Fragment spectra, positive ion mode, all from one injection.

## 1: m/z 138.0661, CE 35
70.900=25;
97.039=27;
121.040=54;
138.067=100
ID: Best ion formula, uncertain: C6H8N3O+. Observed at 324 s.
Peak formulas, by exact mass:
  97.039 C4H5N2O+
  121.040 C6H5N2O+
  138.067 C6H8N3O+ precursor

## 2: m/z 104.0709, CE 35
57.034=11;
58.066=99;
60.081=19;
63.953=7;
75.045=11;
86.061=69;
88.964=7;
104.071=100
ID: [M+H]+ of C4H9NO2; a weak lead is 3-aminoisobutanoic acid, CC(CN)C(=O)O or something close to it. Observed at 326 s.
Structure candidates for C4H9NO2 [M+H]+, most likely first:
  3-aminoisobutanoic acid, CC(CN)C(=O)O (34%)
  not listed (66%)
Peak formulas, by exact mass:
  57.034 C3H5O+
  58.066 C3H8N+
  60.081 C3H10N+
  75.045 C3H7O2+
  86.061 C4H8NO+
  104.071 C4H10NO2+ precursor

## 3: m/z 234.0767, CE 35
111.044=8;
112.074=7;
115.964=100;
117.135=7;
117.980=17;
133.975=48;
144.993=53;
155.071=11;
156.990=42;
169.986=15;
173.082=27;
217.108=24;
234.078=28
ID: Composition C7H17NNaO4S+; not identified further. Another ion of the same compound would help confirm this. Much of the strong signal is not assigned to this ion. Observed at 326 s.

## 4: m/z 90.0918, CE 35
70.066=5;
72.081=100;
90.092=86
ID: [M+H]+ of C4H11NO; a weak lead is Dimethylethanolamine, CN(C)CCO or something close to it. Observed at 328 s.
Structure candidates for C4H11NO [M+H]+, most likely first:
  Dimethylethanolamine, CN(C)CCO (23%)
  not listed (77%)
Peak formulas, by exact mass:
  72.081 C4H10N+
  90.092 C4H12NO+ precursor

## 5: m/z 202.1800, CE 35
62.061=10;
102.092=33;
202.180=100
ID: Likely 4-Hydroxy-1-(2-hydroxyethyl)-2,2,6,6-tetramethylpiperidine, CC1(C)CC(O)CC(C)(C)N1CCO or a close isomer (C11H23NO2, [M+H]+). Observed at 330 s.
Structure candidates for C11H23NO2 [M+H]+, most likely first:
  4-Hydroxy-1-(2-hydroxyethyl)-2,2,6,6-tetramethylpiperidine, CC1(C)CC(O)CC(C)(C)N1CCO (28%)
  not listed (72%)
Peak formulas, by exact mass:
  62.061 C2H8NO+
  102.092 C5H12NO+
  202.180 C11H24NO2+ precursor

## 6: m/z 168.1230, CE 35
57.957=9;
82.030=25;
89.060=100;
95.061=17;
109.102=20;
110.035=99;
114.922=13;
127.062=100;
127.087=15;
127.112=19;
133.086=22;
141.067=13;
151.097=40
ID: C6H18NO4+; most likely C6H14O4 as [M+NH4]+. No structure assigned. Observed at 330 s.

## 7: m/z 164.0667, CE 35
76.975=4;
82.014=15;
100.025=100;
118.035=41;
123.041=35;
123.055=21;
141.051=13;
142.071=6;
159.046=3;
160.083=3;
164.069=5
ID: Likely magnesium adduct ion: MgC6H10N3O+. Observed at 332 s.

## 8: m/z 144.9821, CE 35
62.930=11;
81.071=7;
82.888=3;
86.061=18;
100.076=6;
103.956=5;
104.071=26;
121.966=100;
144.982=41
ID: Likely inorganic or metal-containing ion. Observed at 334 s.

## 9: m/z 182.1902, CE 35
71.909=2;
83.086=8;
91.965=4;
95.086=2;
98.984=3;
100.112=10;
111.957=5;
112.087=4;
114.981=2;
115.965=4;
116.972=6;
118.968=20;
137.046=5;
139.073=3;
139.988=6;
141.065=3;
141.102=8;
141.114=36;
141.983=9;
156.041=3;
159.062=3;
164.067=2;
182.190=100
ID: Best ion formula, uncertain: C12H24N+. Observed at 336 s.

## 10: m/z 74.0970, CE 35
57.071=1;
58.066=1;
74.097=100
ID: C4H12N+; most likely C4H11N as [M+H]+. No structure assigned. Observed at 338 s.
Structure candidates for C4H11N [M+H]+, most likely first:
  N-Butylamine, CCCCN (18%)
  Diethylamine, CCNCC (17%)
  Sec-Butylamine, CCC(C)N (14%)
  Isobutylamine, CC(C)CN (3%)
  N,N-Dimethylethylamine, CCN(C)C (3%)
  not listed (45%)
Peak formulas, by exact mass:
  57.071 C4H9+
  58.066 C3H8N+
  74.097 C4H12N+ precursor

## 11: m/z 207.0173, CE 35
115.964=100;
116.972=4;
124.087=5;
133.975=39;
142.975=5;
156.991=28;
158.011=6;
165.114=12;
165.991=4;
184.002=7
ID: Likely inorganic or metal-containing ion. Observed at 338 s.

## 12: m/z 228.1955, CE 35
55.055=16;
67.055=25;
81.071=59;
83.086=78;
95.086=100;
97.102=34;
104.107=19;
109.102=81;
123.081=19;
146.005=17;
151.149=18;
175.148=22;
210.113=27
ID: C13H26NO2+; most likely C13H25NO2 as [M+H]+. No structure assigned. A better scan would help confirm this. Observed at 340 s.
Peak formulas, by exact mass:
  55.055 C4H7+
  67.055 C5H7+
  81.071 C6H9+
  83.086 C6H11+
  95.086 C7H11+
  97.102 C7H13+
  104.107 C5H14NO+
  109.102 C8H13+
  123.081 C8H11O+
  151.149 C11H19+
  175.148 C13H19+

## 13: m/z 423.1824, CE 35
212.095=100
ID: Best ion formula, uncertain: C14H35N2O8S2+. Another ion of the same compound would help confirm this. Observed at 340 s.

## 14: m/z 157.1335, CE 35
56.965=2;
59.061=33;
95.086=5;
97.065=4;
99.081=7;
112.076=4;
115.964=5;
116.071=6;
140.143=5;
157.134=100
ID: C8H17N2O+; most likely C8H16N2O as [M+H]+. No structure assigned. Observed at 342 s.
Peak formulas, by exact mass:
  59.061 C2H7N2+
  95.086 C7H11+
  97.065 C6H9O+
  99.081 C6H11O+
  112.076 C6H10NO+
  157.134 C8H17N2O+ precursor

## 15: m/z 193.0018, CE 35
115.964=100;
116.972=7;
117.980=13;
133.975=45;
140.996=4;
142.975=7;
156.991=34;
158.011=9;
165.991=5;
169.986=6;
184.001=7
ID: Likely inorganic or metal-containing ion. Observed at 346 s.

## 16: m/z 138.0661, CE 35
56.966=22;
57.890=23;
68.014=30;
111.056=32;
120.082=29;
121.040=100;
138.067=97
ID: C6H8N3O+; most likely C6H7N3O as [M+H]+. No structure assigned. Observed at 346 s.
Structure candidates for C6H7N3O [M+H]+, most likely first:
  6-aminonicotinamide, NC(=O)c1ccc(N)nc1 (45%)
  isoniazid, NNC(=O)c1ccncc1 (12%)
  1H-1,3-diazepine-5-carboxamide, NC(=O)C1=CN=CNC=C1 (3%)
  not listed (40%)
Peak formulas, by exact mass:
  68.014 C3H2NO+
  111.056 C5H7N2O+
  121.040 C6H5N2O+
  138.067 C6H8N3O+ precursor

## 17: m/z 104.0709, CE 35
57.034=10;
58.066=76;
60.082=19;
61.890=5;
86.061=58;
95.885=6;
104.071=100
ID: [M+H]+ of C4H9NO2; a weak lead is 3-aminoisobutanoic acid, CC(CN)C(=O)O or something close to it. Observed at 348 s.
Structure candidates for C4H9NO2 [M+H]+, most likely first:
  3-aminoisobutanoic acid, CC(CN)C(=O)O (34%)
  not listed (66%)
Peak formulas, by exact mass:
  57.034 C3H5O+
  58.066 C3H8N+
  60.082 C3H10N+
  86.061 C4H8NO+
  104.071 C4H10NO2+ precursor

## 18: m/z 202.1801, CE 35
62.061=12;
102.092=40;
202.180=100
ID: Likely 4-Hydroxy-1-(2-hydroxyethyl)-2,2,6,6-tetramethylpiperidine, CC1(C)CC(O)CC(C)(C)N1CCO or a close isomer (C11H23NO2, [M+H]+). Observed at 352 s.
Structure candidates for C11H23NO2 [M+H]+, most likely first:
  4-Hydroxy-1-(2-hydroxyethyl)-2,2,6,6-tetramethylpiperidine, CC1(C)CC(O)CC(C)(C)N1CCO (28%)
  not listed (72%)
Peak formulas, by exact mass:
  62.061 C2H8NO+
  102.092 C5H12NO+
  202.180 C11H24NO2+ precursor

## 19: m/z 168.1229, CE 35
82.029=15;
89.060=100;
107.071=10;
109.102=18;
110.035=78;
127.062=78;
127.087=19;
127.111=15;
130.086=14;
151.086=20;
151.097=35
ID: [M+NH4]+ of C6H14O4; a weak lead is Triethylene glycol, OCCOCCOCCO or something close to it. The spectrum may be mixed. Observed at 354 s.

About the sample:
This injection: blank injection
Repository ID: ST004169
